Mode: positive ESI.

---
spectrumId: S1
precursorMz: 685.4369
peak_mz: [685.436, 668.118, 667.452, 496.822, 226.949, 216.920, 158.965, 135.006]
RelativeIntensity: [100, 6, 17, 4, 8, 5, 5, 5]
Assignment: Ion formula C42H63NaO4P+; adduct and structure open. Another ion of the same compound would help confirm this. RT 11.6 min.

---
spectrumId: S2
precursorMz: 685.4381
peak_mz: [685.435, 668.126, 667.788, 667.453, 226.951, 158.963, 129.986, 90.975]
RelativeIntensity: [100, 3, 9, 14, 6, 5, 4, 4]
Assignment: Ion formula probably C42H63NaO4P+. Another ion of the same compound would help confirm this. RT 11.5 min.

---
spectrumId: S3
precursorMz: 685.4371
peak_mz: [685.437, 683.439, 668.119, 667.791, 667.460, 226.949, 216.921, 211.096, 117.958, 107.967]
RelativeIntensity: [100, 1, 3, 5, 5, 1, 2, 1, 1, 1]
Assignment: Ion formula C42H63NaO4P+; adduct and structure open. Another ion of the same compound would help confirm this. RT 11.4 min.

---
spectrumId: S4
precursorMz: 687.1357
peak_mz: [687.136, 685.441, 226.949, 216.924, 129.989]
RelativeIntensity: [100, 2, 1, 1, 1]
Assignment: Reads as inorganic or metal-containing ion. This scan alone may not settle the call. (p = 0.77). RT 11.7 min.

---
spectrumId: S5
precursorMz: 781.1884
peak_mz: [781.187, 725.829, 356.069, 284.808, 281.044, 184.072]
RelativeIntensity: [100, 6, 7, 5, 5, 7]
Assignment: Reads as siloxane background ion. This scan alone may not settle the call. (p = 0.92). RT 10.1 min.

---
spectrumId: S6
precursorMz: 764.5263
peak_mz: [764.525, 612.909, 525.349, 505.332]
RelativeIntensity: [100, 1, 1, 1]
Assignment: Ion formula probably C43H75NO8P+. This scan alone may not settle the call. RT 11.3 min.

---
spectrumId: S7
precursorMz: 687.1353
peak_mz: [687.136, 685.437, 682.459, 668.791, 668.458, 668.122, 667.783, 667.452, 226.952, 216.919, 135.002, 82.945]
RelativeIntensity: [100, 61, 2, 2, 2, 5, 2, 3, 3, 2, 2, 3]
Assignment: Reads as inorganic or metal-containing ion. This scan alone may not settle the call. (p = 0.58). RT 11.6 min.

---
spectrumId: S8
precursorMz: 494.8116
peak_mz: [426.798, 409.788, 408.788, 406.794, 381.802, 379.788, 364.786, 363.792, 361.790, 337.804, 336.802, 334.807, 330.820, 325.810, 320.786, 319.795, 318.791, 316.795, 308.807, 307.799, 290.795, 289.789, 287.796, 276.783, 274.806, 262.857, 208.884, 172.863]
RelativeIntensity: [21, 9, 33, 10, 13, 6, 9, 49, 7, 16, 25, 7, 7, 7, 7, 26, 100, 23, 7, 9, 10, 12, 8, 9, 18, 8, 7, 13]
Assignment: Reads as inorganic or metal-containing ion. (p = 0.80). RT 10.3 min.

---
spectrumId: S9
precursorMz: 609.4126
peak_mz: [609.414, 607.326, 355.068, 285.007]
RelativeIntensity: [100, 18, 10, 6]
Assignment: Reads as siloxane background ion. (p = 0.95). RT 10.5 min.

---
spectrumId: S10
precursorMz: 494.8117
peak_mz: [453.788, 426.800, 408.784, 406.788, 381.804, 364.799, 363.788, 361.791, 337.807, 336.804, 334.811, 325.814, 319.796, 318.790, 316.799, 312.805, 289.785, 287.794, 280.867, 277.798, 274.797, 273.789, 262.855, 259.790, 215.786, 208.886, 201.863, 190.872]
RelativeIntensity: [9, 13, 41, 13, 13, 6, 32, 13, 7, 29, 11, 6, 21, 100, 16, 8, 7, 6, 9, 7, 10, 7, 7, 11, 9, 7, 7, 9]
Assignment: Reads as inorganic or metal-containing ion. (p = 0.80). RT 10.3 min.

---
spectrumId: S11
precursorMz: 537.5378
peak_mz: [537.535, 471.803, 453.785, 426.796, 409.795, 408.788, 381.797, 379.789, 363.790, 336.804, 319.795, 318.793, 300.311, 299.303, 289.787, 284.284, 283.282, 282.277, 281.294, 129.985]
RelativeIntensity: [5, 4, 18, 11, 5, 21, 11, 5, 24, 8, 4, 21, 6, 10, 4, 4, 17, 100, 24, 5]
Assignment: Tentatively N-[2-(hexadecanoylamino)ethyl]hexadecanamide, CCCCCCCCCCCCCCCC(=O)NCCNC(=O)CCCCCCCCCCCCCCC or a related isomer (C34H68N2O2, [M+H]+). Class: Fatty Acyls. (p = 0.64). RT 11.4 min.
Assigned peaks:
- 537.535 = C34H69N2O2+ precursor
- 299.303 = C18H39N2O+
- 282.277 = C18H36NO+
- 281.294 = C18H37N2+
Candidates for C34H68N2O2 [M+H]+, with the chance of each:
- N-[2-(hexadecanoylamino)ethyl]hexadecanamide, CCCCCCCCCCCCCCCC(=O)NCCNC(=O)CCCCCCCCCCCCCCC, p=64%
- other, p=36%

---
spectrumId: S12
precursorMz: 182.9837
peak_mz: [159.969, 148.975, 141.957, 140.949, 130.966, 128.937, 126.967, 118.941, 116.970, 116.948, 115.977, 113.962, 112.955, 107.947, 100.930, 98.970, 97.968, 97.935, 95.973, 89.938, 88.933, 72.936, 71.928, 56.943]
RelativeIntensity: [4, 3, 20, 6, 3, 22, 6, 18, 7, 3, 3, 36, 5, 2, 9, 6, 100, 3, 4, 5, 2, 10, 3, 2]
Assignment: Reads as inorganic or metal-containing ion. (p = 0.80). RT 12.3 min.

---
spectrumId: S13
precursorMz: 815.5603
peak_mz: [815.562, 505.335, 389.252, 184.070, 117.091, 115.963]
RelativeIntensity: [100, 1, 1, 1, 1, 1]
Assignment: Ion formula probably C44H81NO10P+. What was isolated is the M+1 isotope of that ion. RT 9.8 min.

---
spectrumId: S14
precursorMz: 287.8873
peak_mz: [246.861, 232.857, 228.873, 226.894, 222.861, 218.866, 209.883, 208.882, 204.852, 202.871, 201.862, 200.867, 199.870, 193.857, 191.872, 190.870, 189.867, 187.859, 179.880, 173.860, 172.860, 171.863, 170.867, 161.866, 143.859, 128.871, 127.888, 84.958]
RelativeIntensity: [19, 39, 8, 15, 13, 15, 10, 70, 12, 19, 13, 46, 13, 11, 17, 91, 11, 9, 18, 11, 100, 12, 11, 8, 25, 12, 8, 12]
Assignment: Reads as inorganic or metal-containing ion. (p = 0.80). RT 12.3 min.

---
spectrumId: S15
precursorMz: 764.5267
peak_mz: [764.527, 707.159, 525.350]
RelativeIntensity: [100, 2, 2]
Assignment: Ion formula probably C43H75NO8P+. This scan alone may not settle the call. (p = 0.80). RT 11.1 min.
Assigned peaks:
- 764.527 = C43H75NO8P+ precursor
- 525.350 = C26H54O8P+

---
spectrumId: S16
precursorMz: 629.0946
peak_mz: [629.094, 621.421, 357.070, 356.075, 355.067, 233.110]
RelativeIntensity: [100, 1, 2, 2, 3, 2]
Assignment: Reads as siloxane background ion. This scan alone may not settle the call. (p = 0.93). RT 10.8 min.

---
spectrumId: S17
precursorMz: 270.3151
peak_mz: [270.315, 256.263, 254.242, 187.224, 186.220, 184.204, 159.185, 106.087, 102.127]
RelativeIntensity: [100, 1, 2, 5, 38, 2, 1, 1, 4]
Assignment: Ion formula C18H40N+; adduct and structure open. Class: Organonitrogen compounds. This scan alone may not settle the call. (p = 0.97). RT 12.2 min.
Assigned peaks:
- 270.315 = C18H40N+ precursor
- 186.220 = C12H28N+
- 102.127 = C6H16N+

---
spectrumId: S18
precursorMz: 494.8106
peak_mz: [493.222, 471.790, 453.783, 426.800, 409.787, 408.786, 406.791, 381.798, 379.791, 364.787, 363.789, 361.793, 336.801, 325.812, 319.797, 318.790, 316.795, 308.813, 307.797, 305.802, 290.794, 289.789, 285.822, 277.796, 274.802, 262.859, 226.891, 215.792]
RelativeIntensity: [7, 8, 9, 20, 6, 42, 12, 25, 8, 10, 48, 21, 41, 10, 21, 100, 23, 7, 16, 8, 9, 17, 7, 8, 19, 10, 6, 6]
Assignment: Reads as inorganic or metal-containing ion. (p = 0.80). RT 10.8 min.

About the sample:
Species: Homo sapiens
Mass spectrometer: maXis
Material: vaginal swab
Method: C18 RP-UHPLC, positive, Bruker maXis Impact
Treatment: after probiotic supplement
Clinical group: pregnant
Title: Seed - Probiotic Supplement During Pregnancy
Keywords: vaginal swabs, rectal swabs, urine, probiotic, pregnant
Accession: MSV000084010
